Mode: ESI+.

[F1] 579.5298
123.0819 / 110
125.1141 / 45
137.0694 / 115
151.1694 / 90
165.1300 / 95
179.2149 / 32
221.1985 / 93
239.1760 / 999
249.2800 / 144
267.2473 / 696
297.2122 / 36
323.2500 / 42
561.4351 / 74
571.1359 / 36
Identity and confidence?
Ion formula C37H71O4+; adduct and structure open. A better scan would help confirm this. tR 57.1 min.

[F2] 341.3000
95.0849 / 209 "C7H11+"
97.1005 / 118 "C7H13+"
103.0747 / 25 "C5H11O2+"
109.1004 / 152 "C8H13+"
111.1161 / 54 "C8H15+"
121.1004 / 26 "C9H13+"
123.1159 / 71 "C9H15+"
135.1157 / 23 "C10H15+"
136.1191 / 13
137.1314 / 31 "C10H17+"
149.1313 / 13 "C11H17+ loss of C10H24O3"
267.2664 / 21 "C18H35O+ loss of C3H6O2"
285.2767 / 128 "C18H37O2+ loss of C3H4O"
341.3023 / 999 "C21H41O3+ (precursor)"
Best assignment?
C21H41O3+; most likely C21H40O3 as [M+H]+. No structure assigned. tR 57.2 min.

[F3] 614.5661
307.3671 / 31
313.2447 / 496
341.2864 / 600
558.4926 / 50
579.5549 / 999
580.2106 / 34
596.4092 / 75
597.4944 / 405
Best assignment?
Tentatively the lipid Cer 37:0;O4 (C37H75NO5, [M+H]+). tR 57.2 min.

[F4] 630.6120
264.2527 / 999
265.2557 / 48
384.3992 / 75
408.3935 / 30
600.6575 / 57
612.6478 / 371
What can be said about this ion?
Best ion formula, uncertain: C42H80NO2+. A better scan would help confirm this. Some main peaks are unassigned, so the spectrum may be mixed. tR 57.3 min.

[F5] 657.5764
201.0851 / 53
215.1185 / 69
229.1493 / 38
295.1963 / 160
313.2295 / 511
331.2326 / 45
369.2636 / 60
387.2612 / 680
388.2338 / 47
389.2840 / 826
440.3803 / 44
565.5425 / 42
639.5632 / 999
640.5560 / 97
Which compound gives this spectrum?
Best ion formula, uncertain: C43H77O4+. Some main peaks are unassigned, so the spectrum may be mixed. tR 57.3 min.

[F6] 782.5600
184.0327 / 492
391.3115 / 36
392.2756 / 88
393.3031 / 32
420.3334 / 84
599.5479 / 166 "C37H76O3P+ loss of C5H6NNaO5"
602.6289 / 82
620.6221 / 35
627.5977 / 34
641.6351 / 168
723.5114 / 999
739.5691 / 77
764.6216 / 47
What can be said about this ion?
Tentatively the lipid PC 34:1 (C42H82NO8P, [M+Na]+). A better scan would help confirm this. tR 57.4 min.

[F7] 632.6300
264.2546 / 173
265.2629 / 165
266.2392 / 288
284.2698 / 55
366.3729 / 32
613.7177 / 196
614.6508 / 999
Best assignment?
Reads as inorganic or metal-containing ion. tR 57.4 min.

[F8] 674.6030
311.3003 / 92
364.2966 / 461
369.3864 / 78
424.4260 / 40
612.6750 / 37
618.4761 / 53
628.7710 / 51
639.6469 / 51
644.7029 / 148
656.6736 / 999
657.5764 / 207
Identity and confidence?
Best ion formula, uncertain: C43H80NO4+. tR 57.4 min.

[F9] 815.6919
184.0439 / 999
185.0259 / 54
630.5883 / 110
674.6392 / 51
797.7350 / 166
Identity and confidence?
Best ion formula, uncertain: C47H96N2O6P+. A better scan would help confirm this. tR 57.6 min.

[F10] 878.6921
184.0066 / 999
184.7788 / 33
592.5605 / 44 "C38H74NO3+"
736.6993 / 56
737.6776 / 913 "C50H89O3+ loss of C2H8NO4P"
761.5753 / 46
819.6403 / 38
Best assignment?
Best ion formula, uncertain: C52H97NO7P+. tR 57.8 min.

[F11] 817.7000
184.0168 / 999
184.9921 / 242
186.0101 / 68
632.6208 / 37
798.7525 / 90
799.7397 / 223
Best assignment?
Best ion formula, uncertain: C47H96N2O6P+. The selected precursor is its M+2 isotope peak. tR 57.9 min.

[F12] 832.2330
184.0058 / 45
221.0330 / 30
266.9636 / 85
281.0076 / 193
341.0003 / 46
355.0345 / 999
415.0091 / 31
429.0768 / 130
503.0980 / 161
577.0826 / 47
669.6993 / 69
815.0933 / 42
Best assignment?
Reads as siloxane background ion. A better scan would help confirm this. tR 58.1 min.

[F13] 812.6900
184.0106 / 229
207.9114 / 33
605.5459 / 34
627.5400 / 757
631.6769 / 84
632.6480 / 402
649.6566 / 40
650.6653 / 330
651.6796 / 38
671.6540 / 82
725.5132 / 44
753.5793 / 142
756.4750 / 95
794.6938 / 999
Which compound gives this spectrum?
Ion formula C48H94NO8+; adduct and structure open. tR 58.2 min.

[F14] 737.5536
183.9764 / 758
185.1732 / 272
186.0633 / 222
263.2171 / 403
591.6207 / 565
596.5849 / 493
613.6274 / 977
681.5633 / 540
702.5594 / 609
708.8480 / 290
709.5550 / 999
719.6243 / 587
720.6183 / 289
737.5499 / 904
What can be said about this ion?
Best ion formula, uncertain: C42H78N2O6P+. A better scan would help confirm this. tR 58.3 min.

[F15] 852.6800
183.9981 / 109
711.6357 / 999 "C44H88O4P+ loss of C6H7NO3"
712.2443 / 50
What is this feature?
Best ion formula, uncertain: C50H95NO7P+. A better scan would help confirm this. tR 58.3 min.

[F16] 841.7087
183.9897 / 999 "C7H5O4P+•"
656.5665 / 171 "C39H79NO4P+ loss of C10H19NO2"
679.7016 / 57 "C44H91N2O2+ loss of C5H7O4P"
700.7615 / 33
717.6219 / 55 "C41H86N2O5P+ loss of C8H12O"
781.6486 / 98
782.5875 / 114
783.5340 / 48
823.7107 / 346
What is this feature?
Tentatively the lipid SM 44:2;O2 (C49H97N2O6P, [M+H]+). A better scan would help confirm this. tR 58.3 min.

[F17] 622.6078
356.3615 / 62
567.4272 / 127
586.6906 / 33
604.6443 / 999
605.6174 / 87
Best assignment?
Ion formula C40H80NO3+; adduct and structure open. A better scan would help confirm this. Some main peaks are unassigned, so the spectrum may be mixed. tR 58.3 min.

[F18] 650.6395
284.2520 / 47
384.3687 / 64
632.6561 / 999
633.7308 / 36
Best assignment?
Ion formula C42H84NO3+; adduct and structure open. A better scan would help confirm this. Some main peaks are unassigned, so the spectrum may be mixed. tR 58.4 min.

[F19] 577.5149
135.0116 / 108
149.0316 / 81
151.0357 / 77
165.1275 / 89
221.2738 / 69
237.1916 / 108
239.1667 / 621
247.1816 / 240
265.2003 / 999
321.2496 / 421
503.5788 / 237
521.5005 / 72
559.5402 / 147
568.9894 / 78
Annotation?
Ion formula C37H69O4+; adduct and structure open. A better scan would help confirm this. tR 58.5 min.

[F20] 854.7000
183.9985 / 326
711.6585 / 62
712.7022 / 129
713.6499 / 999
714.3662 / 36
794.6335 / 60 "C45H90NNaO6P+ loss of C2H8N2"
795.6257 / 82
Best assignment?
Best ion formula, uncertain: C47H98N3NaO6P+. Another ion of the same compound would help confirm this. tR 58.6 min.

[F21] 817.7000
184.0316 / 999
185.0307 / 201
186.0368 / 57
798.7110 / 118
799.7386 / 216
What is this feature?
Best ion formula, uncertain: C47H96N2O6P+. The selected precursor is its M+2 isotope peak. tR 58.9 min.

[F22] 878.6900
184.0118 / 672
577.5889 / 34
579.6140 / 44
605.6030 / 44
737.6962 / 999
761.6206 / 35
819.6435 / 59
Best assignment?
Best ion formula, uncertain: C52H97NO7P+. A better scan would help confirm this. tR 58.9 min.

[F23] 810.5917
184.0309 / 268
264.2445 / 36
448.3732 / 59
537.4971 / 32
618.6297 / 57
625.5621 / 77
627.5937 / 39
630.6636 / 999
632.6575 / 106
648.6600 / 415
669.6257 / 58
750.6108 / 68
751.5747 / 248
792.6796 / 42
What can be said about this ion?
Ion formula C46H85NO8P+; adduct and structure open. A better scan would help confirm this. Some main peaks are unassigned, so the spectrum may be mixed. tR 59.0 min.

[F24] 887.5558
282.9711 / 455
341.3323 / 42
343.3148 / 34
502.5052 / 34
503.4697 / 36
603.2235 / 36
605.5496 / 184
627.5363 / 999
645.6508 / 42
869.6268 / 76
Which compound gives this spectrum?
Best ion formula, uncertain: C47H84O13P+. A better scan would help confirm this. tR 59.1 min.

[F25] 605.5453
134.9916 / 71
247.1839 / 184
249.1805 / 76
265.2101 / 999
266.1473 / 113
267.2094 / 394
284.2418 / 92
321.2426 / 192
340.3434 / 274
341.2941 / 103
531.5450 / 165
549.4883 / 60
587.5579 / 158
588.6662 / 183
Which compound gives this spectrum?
Ion formula C39H73O4+; adduct and structure open. A better scan would help confirm this. tR 59.2 min.

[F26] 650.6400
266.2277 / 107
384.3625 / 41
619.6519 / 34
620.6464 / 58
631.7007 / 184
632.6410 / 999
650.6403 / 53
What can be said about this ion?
Ion formula C42H84NO3+; adduct and structure open. A better scan would help confirm this. Some main peaks are unassigned, so the spectrum may be mixed. tR 59.4 min.

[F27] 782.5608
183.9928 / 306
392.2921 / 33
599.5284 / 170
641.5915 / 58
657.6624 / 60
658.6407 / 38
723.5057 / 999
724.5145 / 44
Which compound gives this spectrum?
Best ion formula, uncertain: C42H82NNaO8P+. Some main peaks are unassigned, so the spectrum may be mixed. tR 59.5 min.

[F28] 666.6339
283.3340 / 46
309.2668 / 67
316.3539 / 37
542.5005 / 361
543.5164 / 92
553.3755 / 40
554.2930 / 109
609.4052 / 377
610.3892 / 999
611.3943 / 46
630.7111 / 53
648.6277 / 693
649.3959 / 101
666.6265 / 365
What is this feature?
Best ion formula, uncertain: C42H84NO4+. Some main peaks are unassigned, so the spectrum may be mixed. tR 59.5 min.

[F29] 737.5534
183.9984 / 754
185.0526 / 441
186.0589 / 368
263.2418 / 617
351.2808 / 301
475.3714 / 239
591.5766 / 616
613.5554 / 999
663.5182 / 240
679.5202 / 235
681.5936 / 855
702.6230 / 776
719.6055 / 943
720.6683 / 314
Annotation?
Best ion formula, uncertain: C42H78N2O6P+. A better scan would help confirm this. tR 59.7 min.

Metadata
Organism or sample type: Homo sapiens
MS platform: LTQ Orbitrap Velos
Preparation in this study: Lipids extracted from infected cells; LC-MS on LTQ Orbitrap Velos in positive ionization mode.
This injection: material: cells; time: 0 h post-infection; treatment: icSARS-CoV delta ORF6 mutant infection; method: lipidomics, positive ionization, LTQ Orbitrap Velos; strain: 2B4; dose: MOI 5
Project: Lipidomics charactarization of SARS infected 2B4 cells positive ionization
